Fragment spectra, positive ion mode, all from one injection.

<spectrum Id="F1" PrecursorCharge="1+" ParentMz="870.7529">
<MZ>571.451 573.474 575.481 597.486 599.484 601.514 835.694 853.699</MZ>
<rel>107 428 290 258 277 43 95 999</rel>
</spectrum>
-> Tentative composition C55H100NO6+. Much of the strong signal is not assigned to this ion. Retention time: 26.8 min.

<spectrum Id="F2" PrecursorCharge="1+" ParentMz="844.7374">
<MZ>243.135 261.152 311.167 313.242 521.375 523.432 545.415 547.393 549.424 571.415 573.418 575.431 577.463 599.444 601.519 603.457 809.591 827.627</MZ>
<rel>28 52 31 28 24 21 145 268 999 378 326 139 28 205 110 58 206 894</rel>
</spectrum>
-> The ion is C53H98NO6+. This scan alone may not settle the call. Much of the strong signal is not assigned to this ion. Retention time: 26.9 min.

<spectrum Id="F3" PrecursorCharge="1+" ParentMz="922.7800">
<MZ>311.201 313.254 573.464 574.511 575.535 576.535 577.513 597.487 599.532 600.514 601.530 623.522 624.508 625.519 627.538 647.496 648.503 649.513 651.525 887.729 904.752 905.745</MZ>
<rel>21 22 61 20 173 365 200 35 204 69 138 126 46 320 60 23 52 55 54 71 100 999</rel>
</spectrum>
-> Tentative composition C59H104NO6+. This scan alone may not settle the call. Retention time: 26.9 min.

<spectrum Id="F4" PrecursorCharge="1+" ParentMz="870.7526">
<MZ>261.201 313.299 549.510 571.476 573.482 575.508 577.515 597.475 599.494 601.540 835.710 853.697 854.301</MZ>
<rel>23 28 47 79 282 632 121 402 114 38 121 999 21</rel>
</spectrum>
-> Tentative composition C55H100NO6+. Retention time: 26.9 min.

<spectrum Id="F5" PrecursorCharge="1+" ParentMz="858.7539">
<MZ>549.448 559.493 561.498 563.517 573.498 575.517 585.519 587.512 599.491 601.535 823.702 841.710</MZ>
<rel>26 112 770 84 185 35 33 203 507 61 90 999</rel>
<annotation>"" "C33H67O6+" "" "" "" "" "" "" "C38H65NO4+•" "" "" ""</annotation>
</spectrum>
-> Tentative composition C54H100NO6+. Estimated probability 0.87. Retention time: 26.9 min.

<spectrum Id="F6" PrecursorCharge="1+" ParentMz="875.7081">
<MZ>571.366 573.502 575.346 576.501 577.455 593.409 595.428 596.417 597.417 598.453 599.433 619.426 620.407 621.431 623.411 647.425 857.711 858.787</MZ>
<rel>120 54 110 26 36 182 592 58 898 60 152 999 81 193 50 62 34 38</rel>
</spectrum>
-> The ion is C55H96NaO6+. This scan alone may not settle the call. Retention time: 26.9 min.

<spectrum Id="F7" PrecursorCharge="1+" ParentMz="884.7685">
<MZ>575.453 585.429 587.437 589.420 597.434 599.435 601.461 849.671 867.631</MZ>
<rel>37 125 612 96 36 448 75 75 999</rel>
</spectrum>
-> Tentative composition C56H102NO6+. This scan alone may not settle the call. Much of the strong signal is not assigned to this ion. Retention time: 27.0 min.

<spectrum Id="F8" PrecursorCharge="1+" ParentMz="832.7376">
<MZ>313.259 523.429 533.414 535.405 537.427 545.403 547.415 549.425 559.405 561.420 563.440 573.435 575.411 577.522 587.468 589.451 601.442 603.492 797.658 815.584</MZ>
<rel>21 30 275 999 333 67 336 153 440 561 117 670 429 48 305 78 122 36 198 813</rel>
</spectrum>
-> Tentative composition C52H98NO6+. Much of the strong signal is not assigned to this ion. Retention time: 27.0 min.

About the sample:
Mass spectrometer: LTQ Velos ETD
This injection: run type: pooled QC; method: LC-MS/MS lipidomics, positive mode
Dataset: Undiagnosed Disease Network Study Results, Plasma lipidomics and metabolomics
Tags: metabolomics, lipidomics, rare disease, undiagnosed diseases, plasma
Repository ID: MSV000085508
